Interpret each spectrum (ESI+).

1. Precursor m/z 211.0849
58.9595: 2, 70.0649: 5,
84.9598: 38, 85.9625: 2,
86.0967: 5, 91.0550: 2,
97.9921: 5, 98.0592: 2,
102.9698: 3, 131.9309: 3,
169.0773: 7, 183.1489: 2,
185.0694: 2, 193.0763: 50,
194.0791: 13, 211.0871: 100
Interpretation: Likely formula C13H10N2O ([M+H]+, ion C13H11N2O+). RT 20.3 min.

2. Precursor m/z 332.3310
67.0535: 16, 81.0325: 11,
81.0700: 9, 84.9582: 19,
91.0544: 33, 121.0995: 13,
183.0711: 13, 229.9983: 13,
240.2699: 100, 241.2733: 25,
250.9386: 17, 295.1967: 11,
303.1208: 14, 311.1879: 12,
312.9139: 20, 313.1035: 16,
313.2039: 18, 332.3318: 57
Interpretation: [M]+ of C23H42N; a weak lead is Benzyl-dimethyl-tetradecylammonium, CCCCCCCCCCCCCC[N+](C)(C)Cc1ccccc1 or something close to it. RT 22.5 min.

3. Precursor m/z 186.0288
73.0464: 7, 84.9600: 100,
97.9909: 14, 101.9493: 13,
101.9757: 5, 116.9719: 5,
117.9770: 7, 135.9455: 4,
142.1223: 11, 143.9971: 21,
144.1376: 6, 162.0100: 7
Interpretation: Likely calcium adduct ion: CaC5H10N2O3+. (p = 0.51). RT 22.0 min.

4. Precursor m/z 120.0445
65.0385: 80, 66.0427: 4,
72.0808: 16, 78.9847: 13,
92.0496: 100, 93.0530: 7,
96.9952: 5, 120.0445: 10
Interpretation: [M+H-H2O]+ of C7H7NO2; best candidate, uncertain: 2-Aminobenzoic acid, Nc1ccccc1C(=O)O. A better scan would help confirm this. (p = 0.56). RT 20.8 min.
Structure candidates for C7H7NO2 [M+H-H2O]+, most likely first: 2-Aminobenzoic acid, Nc1ccccc1C(=O)O (56%); none of these (44%)
Peak formulas, by exact mass: 92.0496 C6H6N+ loss of CO; 65.0385 C5H5+ loss of C2HNO

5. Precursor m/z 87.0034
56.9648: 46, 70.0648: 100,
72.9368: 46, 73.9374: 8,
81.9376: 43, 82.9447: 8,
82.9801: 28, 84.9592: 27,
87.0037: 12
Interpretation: Reads as inorganic or metal-containing ion. (p = 0.80). RT 20.5 min.

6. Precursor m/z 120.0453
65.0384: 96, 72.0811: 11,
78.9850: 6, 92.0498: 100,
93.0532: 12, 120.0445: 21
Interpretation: [M+H-H2O]+ of C7H7NO2; best candidate, uncertain: 2-Aminobenzoic acid, Nc1ccccc1C(=O)O. A better scan would help confirm this. (p = 0.56). RT 23.3 min.
Structure candidates for C7H7NO2 [M+H-H2O]+, most likely first: 2-Aminobenzoic acid, Nc1ccccc1C(=O)O (56%); none of these (44%)
Peak formulas, by exact mass: 120.0445 C7H6NO+ precursor; 92.0498 C6H6N+ loss of CO; 65.0384 C5H5+ loss of C2HNO

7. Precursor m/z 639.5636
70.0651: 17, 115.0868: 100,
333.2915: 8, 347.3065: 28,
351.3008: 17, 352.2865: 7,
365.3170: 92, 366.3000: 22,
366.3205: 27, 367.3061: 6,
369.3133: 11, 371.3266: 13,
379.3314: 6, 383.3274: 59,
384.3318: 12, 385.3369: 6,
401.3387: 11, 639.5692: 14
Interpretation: [M+H]+ of C38H74N2O5; a weak lead is CCCCCCCCCCCCCC(=O)OC(CCCCCCCCCC)CCCCCCCC(=O)NC(CCCN)C(=O)O or something close to it. Likely class: Carboxylic acids and derivatives. (p = 0.52). RT 23.6 min.
Peak formulas, by exact mass: 639.5692 C38H75N2O5+ precursor; 401.3387 C22H45N2O4+; 383.3274 C22H43N2O3+; 379.3314 C23H43N2O2+; 371.3266 C21H43N2O3+; 369.3133 C21H41N2O3+; 366.3000 C22H40NO3+; 365.3170 C22H41N2O2+; 352.2865 C21H38NO3+; 351.3008 C21H39N2O2+; 347.3065 C22H39N2O+; 333.2915 C21H37N2O+; 115.0868 C5H11N2O+; 70.0651 C4H8N+

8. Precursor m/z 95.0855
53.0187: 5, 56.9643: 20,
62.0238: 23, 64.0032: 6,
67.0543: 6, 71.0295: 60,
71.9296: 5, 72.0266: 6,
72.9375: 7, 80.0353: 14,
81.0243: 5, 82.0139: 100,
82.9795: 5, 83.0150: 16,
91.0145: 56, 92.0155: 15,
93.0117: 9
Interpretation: Ion formula probably C7H11+. The call may need more than this one scan. Some main peaks are unassigned, so the spectrum may be mixed. RT 21.2 min.

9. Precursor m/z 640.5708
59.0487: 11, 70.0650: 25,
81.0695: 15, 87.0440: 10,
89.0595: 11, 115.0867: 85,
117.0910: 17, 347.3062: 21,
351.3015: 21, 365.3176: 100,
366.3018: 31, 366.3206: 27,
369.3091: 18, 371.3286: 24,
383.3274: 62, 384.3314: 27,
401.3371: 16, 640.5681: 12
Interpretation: [M+H]+ of C38H74N2O5; a weak lead is CCCCCCCCCCCCCC(=O)OC(CCCCCCCCCC)CCCCCCCC(=O)NC(CCCN)C(=O)O or something close to it. Likely class: Carboxylic acids and derivatives. The selected precursor is its M+1 isotope peak. (p = 0.51). RT 21.8 min.

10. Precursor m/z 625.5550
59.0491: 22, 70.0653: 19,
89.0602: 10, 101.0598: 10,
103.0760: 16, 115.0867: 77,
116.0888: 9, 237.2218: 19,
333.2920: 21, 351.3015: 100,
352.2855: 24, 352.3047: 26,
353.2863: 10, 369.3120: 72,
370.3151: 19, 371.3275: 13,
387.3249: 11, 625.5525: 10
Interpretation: [M+H]+ of C37H72N2O5; a weak lead is 5-amino-2-(9-undecanoyloxyhenicosanoylamino)pentanoic acid, CCCCCCCCCCCCC(CCCCCCCC(=O)NC(CCCN)C(=O)O)OC(=O)CCCCCCCCCC or something close to it. Likely class: Carboxylic acids and derivatives. (p = 0.52). RT 23.5 min.
Peak formulas, by exact mass: 625.5525 C37H73N2O5+ precursor; 387.3249 C21H43N2O4+; 371.3275 C21H43N2O3+; 369.3120 C21H41N2O3+; 352.2855 C21H38NO3+; 351.3015 C21H39N2O2+; 333.2920 C21H37N2O+; 237.2218 C16H29O+; 115.0867 C5H11N2O+; 103.0760 C5H11O2+; 101.0598 C5H9O2+; 70.0653 C4H8N+; 59.0491 C3H7O+

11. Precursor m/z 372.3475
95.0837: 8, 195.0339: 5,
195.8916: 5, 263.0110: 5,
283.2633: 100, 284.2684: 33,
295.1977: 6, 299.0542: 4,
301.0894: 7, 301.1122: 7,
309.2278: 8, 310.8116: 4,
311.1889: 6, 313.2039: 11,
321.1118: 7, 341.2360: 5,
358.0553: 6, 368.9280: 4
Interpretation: Ion formula probably C22H46NO3+. (p = 0.78). RT 22.0 min.
Peak formulas, by exact mass: 283.2633 C18H35O2+ loss of C4H11NO

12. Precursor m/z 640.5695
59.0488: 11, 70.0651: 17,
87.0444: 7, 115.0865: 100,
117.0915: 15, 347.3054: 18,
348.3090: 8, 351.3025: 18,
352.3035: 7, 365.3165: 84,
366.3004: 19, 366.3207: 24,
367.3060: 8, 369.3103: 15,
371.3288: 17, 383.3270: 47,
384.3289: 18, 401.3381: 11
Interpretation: [M+H]+ of C38H74N2O5; a weak lead is CCCCCCCCCCCCCC(=O)OC(CCCCCCCCCC)CCCCCCCC(=O)NC(CCCN)C(=O)O or something close to it. Likely class: Carboxylic acids and derivatives. The selected precursor is its M+1 isotope peak. (p = 0.51). RT 22.5 min.

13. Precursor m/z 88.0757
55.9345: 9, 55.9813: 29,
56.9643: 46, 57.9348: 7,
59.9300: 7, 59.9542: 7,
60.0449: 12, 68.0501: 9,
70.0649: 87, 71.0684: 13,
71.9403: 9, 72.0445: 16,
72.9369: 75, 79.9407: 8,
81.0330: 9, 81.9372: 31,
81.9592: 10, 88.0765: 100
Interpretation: Likely formula C4H9NO ([M+H]+, ion C4H10NO+). RT 21.7 min.

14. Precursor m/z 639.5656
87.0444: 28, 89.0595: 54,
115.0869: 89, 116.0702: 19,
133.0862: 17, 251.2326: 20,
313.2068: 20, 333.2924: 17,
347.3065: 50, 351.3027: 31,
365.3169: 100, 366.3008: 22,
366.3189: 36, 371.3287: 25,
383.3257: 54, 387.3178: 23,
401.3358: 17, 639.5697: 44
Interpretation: Likely formula C38H74N2O5 ([M+H]+, ion C38H75N2O5+). Likely class: Carboxylic acids and derivatives. (p = 0.95). RT 20.4 min.
Structure candidates for C38H74N2O5 [M+H]+, most likely first: CCCCCCCCCCCCCCCC(=O)OC(CCCCCCCCCCCCCC)CC(=O)NC(CCCN)C(=O)O (18%); CC(C)CCCCCCCCCCCCC(=O)OC(CCCCCCCCCCCC(C)C)CC(=O)NC(CCCN)C(=O)O (in silico) (3%); none of these (79%)
Peak formulas, by exact mass: 639.5697 C38H75N2O5+ precursor; 401.3358 C22H45N2O4+; 387.3178 C21H43N2O4+; 383.3257 C22H43N2O3+; 371.3287 C21H43N2O3+; 366.3008 C22H40NO3+; 365.3169 C22H41N2O2+; 347.3065 C22H39N2O+; 333.2924 C21H37N2O+; 116.0702 C5H10NO2+; 115.0869 C5H11N2O+; 87.0444 C4H7O2+

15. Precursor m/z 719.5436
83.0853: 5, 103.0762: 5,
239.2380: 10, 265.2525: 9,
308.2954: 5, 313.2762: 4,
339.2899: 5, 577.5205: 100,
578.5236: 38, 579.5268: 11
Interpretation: Probably PE 34:1, C39H76NO8P, as [M+H]+. The selected precursor is its M+1 isotope peak. (p = 0.87). RT 24.1 min.

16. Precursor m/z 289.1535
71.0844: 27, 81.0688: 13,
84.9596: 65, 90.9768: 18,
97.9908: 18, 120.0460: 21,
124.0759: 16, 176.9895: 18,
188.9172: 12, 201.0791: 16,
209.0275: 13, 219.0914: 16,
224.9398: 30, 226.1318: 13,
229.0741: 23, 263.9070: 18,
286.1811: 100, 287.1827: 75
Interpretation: Ion formula probably C16H21N2O3+. A better scan would help confirm this. RT 23.1 min.

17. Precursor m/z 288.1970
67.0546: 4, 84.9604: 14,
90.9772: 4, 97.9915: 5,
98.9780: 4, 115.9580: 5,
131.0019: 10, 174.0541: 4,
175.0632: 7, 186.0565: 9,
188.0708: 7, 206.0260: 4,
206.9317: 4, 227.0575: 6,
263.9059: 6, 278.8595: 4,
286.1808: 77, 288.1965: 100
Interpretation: The ion is C18H26NO2+. A better scan would help confirm this. RT 21.8 min.

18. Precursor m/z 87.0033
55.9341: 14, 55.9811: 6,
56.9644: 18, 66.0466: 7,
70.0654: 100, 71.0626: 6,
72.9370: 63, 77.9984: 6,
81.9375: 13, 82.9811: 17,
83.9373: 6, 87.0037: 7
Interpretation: Reads as inorganic or metal-containing ion. (p = 0.80). RT 22.3 min.

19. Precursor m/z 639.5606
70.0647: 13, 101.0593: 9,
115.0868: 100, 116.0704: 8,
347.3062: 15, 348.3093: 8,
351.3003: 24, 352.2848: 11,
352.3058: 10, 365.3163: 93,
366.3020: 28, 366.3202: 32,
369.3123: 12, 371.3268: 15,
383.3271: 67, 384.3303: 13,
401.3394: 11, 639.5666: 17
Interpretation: Likely formula C38H74N2O5 ([M+H]+, ion C38H75N2O5+). Likely class: Carboxylic acids and derivatives. (p = 1.00). RT 22.9 min.
Structure candidates for C38H74N2O5 [M+H]+, most likely first: CCCCCCCCCCCCCCCC(=O)OC(CCCCCCCCCCCCCC)CC(=O)NC(CCCN)C(=O)O (18%); CC(C)CCCCCCCCCCCCC(=O)OC(CCCCCCCCCCCC(C)C)CC(=O)NC(CCCN)C(=O)O (in silico) (3%); none of these (79%)
Peak formulas, by exact mass: 639.5666 C38H75N2O5+ precursor; 401.3394 C22H45N2O4+; 383.3271 C22H43N2O3+; 371.3268 C21H43N2O3+; 369.3123 C21H41N2O3+; 366.3020 C22H40NO3+; 365.3163 C22H41N2O2+; 352.2848 C21H38NO3+; 351.3003 C21H39N2O2+; 348.3093 C19H42NO4+; 347.3062 C22H39N2O+; 116.0704 C5H10NO2+; 115.0868 C5H11N2O+; 101.0593 C5H9O2+; 70.0647 C4H8N+

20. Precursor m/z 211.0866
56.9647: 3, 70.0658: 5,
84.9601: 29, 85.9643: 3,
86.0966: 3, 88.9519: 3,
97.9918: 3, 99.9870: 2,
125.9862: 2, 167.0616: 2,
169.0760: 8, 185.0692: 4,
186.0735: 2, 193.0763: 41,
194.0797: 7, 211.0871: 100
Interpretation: [M+H]+ of C13H10N2O; a weak lead is 1-acetyl beta carboline, CC(=O)c1nccc2c1[nH]c1ccccc12 or something close to it. A better scan would help confirm this. (p = 0.53). RT 21.7 min.
Structure candidates for C13H10N2O [M+H]+, most likely first: 1-acetyl beta carboline, CC(=O)c1nccc2c1[nH]c1ccccc12 (39%); none of these (61%)
Peak formulas, by exact mass: 211.0871 C13H11N2O+ precursor; 193.0763 C13H9N2+ loss of H2O; 185.0692 C11H9N2O+ loss of C2H2; 169.0760 C11H9N2+ loss of C2H2O; 167.0616 C11H7N2+ loss of C2H4O

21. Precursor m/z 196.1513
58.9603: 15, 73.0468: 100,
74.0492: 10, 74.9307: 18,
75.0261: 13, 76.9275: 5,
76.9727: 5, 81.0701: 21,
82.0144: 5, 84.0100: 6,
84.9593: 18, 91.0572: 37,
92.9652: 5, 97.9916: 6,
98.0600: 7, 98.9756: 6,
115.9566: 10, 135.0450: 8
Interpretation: Reads as metal adduct ion. A better scan would help confirm this. (p = 0.80). RT 22.4 min.

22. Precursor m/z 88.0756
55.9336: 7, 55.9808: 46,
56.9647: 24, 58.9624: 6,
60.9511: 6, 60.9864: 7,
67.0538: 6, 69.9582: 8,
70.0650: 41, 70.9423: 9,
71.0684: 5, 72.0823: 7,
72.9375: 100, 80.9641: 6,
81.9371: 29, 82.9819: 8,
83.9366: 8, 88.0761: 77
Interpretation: Likely formula C4H9NO ([M+H]+, ion C4H10NO+). Some main peaks are unassigned, so the spectrum may be mixed. RT 20.4 min.

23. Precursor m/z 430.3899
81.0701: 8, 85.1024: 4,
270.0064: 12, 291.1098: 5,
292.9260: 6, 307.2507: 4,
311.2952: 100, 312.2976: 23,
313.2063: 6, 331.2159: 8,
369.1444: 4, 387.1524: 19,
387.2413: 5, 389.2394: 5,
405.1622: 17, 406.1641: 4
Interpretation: Ion formula probably C25H52NO4+. (p = 0.60). RT 23.7 min.
Peak formulas, by exact mass: 311.2952 C20H39O2+; 85.1024 C6H13+; 81.0701 C6H9+

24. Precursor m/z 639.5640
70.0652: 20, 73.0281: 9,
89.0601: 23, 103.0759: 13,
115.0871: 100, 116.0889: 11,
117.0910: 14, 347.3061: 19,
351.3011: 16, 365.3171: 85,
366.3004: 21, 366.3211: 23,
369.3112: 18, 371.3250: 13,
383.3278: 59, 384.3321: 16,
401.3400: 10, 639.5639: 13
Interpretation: [M+H]+ of C38H74N2O5; a weak lead is CCCCCCCCCCCCCC(=O)OC(CCCCCCCCCC)CCCCCCCC(=O)NC(CCCN)C(=O)O or something close to it. Likely class: Carboxylic acids and derivatives. (p = 0.52). RT 21.8 min.
Peak formulas, by exact mass: 639.5639 C38H75N2O5+ precursor; 401.3400 C22H45N2O4+; 383.3278 C22H43N2O3+; 371.3250 C21H43N2O3+; 369.3112 C21H41N2O3+; 366.3004 C22H40NO3+; 365.3171 C22H41N2O2+; 347.3061 C22H39N2O+; 115.0871 C5H11N2O+; 103.0759 C5H11O2+; 73.0281 C3H5O2+; 70.0652 C4H8N+

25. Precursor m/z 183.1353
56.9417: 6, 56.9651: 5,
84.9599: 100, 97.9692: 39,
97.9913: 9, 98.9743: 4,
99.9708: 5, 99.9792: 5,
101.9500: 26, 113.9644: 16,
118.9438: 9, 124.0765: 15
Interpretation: Reads as inorganic or metal-containing ion. (p = 0.80). RT 21.2 min.

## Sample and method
MS platform: maXis
Run details: run type: blank
Project: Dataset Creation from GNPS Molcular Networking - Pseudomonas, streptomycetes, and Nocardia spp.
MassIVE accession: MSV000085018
